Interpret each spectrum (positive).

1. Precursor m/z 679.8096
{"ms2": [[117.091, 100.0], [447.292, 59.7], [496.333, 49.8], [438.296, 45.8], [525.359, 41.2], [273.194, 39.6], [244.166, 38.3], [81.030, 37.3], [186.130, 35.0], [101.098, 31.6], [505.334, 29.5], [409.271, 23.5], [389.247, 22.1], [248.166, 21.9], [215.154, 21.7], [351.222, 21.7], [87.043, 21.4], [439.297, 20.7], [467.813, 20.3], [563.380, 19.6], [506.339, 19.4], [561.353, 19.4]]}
Fragments with one fitting formula: 117.091 C6H13O2+. No formula scored well. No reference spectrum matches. Eluted at 511 s.

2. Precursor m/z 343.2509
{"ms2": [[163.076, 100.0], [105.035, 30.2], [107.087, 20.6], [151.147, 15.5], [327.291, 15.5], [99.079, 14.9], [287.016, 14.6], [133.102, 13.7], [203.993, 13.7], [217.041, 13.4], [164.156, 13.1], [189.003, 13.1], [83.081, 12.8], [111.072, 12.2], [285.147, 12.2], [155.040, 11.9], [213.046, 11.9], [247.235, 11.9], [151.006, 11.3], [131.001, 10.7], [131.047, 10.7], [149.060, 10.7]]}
Fragments with one fitting formula: 133.102 C10H13+. No formula scored well. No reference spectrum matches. Eluted at 418 s.

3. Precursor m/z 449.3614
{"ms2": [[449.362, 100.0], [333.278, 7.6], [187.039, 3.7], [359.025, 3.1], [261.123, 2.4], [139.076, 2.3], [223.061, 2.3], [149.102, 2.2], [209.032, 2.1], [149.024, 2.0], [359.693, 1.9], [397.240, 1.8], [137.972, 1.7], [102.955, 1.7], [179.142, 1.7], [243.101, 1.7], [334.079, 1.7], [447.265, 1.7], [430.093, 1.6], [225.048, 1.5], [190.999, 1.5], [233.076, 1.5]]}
Ion formula C26H50NaO4+; adduct and structure open. Another ion of the same compound would help confirm this. Eluted at 547 s.

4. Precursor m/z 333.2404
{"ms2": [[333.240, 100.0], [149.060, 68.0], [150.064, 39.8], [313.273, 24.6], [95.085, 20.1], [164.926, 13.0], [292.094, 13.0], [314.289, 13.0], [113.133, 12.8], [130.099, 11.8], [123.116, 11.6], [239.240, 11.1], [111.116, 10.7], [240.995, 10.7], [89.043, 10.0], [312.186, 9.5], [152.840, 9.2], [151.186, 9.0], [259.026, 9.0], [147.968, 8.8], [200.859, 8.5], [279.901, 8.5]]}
Ion formula probably C19H34NaO3+. Another ion of the same compound would help confirm this. Eluted at 404 s.

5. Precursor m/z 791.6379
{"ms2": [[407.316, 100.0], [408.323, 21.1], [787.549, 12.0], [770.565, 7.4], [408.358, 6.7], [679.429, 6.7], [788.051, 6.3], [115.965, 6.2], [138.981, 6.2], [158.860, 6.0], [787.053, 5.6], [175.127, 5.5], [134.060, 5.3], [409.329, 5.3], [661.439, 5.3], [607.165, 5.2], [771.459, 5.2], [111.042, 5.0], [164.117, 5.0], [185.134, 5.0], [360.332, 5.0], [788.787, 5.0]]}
C46H88NaO8+; most likely C23H44O4 as [2M+Na]+. No structure assigned. Class: Fatty Acyls. Another ion of the same compound would help confirm this. Eluted at 505 s.
Peak assignments: 111.042 C4H8NaO2+; 185.134 C14H17+; 407.316 C25H43O4+

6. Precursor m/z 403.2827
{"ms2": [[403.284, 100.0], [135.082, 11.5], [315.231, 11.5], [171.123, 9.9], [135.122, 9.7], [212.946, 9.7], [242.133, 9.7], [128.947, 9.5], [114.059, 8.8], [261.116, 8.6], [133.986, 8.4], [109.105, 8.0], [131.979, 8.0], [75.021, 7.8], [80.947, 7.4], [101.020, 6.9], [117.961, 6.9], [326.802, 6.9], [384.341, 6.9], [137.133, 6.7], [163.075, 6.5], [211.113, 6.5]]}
Fragments with one fitting formula: 137.133 C10H17+. No formula scored well. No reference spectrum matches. Eluted at 461 s.

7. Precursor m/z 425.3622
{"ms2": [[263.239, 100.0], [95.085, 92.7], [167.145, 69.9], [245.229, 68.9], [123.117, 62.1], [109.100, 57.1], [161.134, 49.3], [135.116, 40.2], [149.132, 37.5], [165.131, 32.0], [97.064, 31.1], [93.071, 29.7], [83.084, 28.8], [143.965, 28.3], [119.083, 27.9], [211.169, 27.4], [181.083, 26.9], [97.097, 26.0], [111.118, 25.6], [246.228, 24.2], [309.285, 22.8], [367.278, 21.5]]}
Fragments with one fitting formula: 149.132 C11H17+, 123.117 C9H15+, 95.085 C7H11+. No formula scored well. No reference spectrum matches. Eluted at 527 s.

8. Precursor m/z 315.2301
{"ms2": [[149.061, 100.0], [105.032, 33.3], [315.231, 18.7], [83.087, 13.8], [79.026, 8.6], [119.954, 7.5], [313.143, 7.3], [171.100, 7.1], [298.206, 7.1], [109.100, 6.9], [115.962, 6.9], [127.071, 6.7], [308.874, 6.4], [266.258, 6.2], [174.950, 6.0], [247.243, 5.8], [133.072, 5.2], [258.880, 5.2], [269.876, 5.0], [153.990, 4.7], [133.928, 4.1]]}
Ion formula C19H32NaO2+; adduct and structure open. Another ion of the same compound would help confirm this. Eluted at 451 s.

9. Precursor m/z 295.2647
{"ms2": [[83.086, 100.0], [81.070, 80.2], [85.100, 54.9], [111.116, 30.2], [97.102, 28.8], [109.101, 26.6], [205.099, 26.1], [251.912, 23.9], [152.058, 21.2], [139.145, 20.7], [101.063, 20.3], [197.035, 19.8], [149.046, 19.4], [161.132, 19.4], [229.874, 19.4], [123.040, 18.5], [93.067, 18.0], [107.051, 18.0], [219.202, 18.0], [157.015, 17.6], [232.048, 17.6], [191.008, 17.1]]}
Ion formula probably C19H35O2+. Some main peaks are unassigned, so the spectrum may be mixed. Eluted at 513 s.

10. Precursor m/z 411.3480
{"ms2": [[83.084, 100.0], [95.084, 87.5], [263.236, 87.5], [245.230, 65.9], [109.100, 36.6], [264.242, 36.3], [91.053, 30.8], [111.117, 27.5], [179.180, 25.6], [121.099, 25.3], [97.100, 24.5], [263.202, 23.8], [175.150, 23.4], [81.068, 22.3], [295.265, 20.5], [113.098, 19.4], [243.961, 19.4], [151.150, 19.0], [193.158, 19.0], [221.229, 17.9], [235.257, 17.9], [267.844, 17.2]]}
Ion formula probably C25H47O4+. Some main peaks are unassigned, so the spectrum may be mixed. Eluted at 514 s.

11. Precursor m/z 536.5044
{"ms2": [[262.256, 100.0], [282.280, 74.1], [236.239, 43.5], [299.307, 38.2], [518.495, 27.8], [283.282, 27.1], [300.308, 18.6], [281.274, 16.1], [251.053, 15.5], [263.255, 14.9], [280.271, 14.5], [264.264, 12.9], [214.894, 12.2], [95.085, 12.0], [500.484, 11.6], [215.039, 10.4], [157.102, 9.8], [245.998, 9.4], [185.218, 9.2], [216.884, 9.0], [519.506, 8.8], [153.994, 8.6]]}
Ion formula probably C34H66NO3+. Some main peaks are unassigned, so the spectrum may be mixed. Eluted at 558 s.

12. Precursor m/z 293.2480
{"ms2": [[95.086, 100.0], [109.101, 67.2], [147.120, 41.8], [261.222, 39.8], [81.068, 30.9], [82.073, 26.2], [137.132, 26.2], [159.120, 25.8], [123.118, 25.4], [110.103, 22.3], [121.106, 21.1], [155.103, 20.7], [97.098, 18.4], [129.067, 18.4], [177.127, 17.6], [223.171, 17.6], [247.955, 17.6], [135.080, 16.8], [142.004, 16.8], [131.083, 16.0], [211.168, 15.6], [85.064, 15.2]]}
Ion formula C19H33O2+; adduct and structure open. Some main peaks are unassigned, so the spectrum may be mixed. Eluted at 451 s.

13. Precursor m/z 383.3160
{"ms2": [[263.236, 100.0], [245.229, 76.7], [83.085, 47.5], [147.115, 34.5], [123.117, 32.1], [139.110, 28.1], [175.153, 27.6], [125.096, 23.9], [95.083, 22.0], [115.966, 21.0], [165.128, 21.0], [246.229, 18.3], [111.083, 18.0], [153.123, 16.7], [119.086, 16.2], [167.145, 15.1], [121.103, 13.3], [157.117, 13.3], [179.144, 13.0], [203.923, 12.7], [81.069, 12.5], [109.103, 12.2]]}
Ion formula probably C23H43O4+. This scan alone may not settle the call. Some main peaks are unassigned, so the spectrum may be mixed. Eluted at 484 s.

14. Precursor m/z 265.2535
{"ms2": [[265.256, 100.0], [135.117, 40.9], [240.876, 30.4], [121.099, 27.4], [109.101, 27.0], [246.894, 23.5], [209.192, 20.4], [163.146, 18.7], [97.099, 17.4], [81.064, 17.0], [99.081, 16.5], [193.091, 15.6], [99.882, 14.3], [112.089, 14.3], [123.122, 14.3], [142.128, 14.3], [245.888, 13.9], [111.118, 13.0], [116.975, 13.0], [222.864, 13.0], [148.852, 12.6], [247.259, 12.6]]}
Fragments with one fitting formula: 135.117 C10H15+, 111.118 C8H15+, 109.101 C8H13+, 99.081 C6H11O+. No formula scored well. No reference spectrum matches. Eluted at 534 s.

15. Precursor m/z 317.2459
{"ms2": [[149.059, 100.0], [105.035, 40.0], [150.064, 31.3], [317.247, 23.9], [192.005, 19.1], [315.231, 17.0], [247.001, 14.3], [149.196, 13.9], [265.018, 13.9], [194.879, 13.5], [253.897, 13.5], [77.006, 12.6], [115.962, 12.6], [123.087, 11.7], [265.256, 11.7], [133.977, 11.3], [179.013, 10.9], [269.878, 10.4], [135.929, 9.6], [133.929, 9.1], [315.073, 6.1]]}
Ion formula C19H34NaO2+; adduct and structure open. Another ion of the same compound would help confirm this. Eluted at 476 s.

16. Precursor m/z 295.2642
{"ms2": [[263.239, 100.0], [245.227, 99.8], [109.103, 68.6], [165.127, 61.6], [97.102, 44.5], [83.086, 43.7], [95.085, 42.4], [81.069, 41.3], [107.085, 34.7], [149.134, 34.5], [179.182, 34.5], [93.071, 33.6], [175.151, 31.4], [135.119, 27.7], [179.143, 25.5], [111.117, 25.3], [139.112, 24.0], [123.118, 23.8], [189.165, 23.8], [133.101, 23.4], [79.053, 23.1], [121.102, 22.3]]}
Ion formula C19H35O2+; adduct and structure open. Eluted at 475 s.

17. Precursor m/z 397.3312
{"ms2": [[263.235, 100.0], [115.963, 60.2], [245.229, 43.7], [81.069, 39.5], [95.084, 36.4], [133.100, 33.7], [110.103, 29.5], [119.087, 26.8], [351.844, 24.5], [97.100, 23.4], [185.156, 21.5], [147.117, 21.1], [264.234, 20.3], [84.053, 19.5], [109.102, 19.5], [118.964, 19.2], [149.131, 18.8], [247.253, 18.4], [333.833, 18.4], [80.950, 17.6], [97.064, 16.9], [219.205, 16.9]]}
Fragments with one fitting formula: 147.117 C11H15+, 109.102 C8H13+. No formula scored well. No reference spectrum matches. Eluted at 499 s.

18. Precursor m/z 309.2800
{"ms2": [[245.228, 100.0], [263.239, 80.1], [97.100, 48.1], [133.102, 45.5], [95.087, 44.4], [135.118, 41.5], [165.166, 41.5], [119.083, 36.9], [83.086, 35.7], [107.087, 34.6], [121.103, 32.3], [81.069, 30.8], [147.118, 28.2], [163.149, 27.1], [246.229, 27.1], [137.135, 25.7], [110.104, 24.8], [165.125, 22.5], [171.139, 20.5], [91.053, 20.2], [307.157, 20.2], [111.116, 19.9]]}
Ion formula C20H37O2+; adduct and structure open. Eluted at 493 s.

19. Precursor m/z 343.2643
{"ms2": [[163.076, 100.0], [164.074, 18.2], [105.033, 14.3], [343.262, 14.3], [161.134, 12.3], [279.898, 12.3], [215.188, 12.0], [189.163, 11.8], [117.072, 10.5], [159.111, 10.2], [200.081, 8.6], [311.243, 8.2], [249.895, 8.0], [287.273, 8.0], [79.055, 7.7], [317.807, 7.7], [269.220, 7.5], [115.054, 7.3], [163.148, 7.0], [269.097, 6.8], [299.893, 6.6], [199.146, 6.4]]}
Ion formula probably C23H35O2+. Eluted at 459 s.
Peak assignments: 105.033 C7H5O+; 115.054 C9H7+; 163.076 C10H11O2+; 163.148 C12H19+; 287.273 C21H35+ loss of C2O2; 343.262 C23H35O2+ (precursor)

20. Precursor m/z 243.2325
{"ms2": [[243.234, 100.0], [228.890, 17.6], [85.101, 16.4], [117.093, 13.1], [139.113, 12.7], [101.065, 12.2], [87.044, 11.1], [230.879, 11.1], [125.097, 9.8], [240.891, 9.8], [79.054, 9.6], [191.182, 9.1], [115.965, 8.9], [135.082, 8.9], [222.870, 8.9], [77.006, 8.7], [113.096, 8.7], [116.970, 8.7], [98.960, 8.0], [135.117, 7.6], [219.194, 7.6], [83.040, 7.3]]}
C15H31O2+; most likely C15H30O2 as [M+H]+. No structure assigned. Eluted at 459 s.

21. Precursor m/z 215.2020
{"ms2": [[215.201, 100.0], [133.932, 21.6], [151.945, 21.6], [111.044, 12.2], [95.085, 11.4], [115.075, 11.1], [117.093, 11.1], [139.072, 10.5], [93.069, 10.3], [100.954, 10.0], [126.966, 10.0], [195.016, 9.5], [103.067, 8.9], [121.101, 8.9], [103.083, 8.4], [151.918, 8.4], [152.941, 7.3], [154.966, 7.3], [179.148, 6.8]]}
Ion formula C13H27O2+; adduct and structure open. This scan alone may not settle the call. Eluted at 414 s.

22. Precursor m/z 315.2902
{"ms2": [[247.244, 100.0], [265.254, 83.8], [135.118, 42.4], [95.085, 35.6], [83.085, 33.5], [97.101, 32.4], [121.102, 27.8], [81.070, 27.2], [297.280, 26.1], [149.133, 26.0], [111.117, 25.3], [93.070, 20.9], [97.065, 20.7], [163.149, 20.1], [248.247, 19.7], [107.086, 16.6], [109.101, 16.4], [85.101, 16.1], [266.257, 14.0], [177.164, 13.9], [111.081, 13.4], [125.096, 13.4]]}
C19H39O3+; most likely C19H38O3 as [M+H]+. No structure assigned. Class: Fatty Acyls. Eluted at 415 s.
Peak assignments: 81.070 C6H9+; 83.085 C6H11+; 85.101 C6H13+; 93.070 C7H9+; 95.085 C7H11+; 97.065 C6H9O+; 97.101 C7H13+; 107.086 C8H11+; 109.101 C8H13+; 111.081 C7H11O+; 111.117 C8H15+; 121.102 C9H13+; 125.096 C8H13O+; 135.118 C10H15+; 149.133 C11H17+; 163.149 C12H19+; 265.254 C18H33O+ loss of CH6O2; 297.280 C19H37O2+ loss of H2O

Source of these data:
Organism or sample type: Homo sapiens
Mass spectrometer: maXis
Preparation in this study: Stool extracted with ethanol/methanol, injected in 50% MeOH, C18 reversed-phase UHPLC, Bruker maXis Impact, positive-mode LC-MS/MS.
Material: stool
Clinical group: rotavirus vaccine non-responder
Recent antibiotic use: <1 week
Extract: ethanol extraction
Data set: CMI - UVA Fecal Metabolomics 10.11.2018
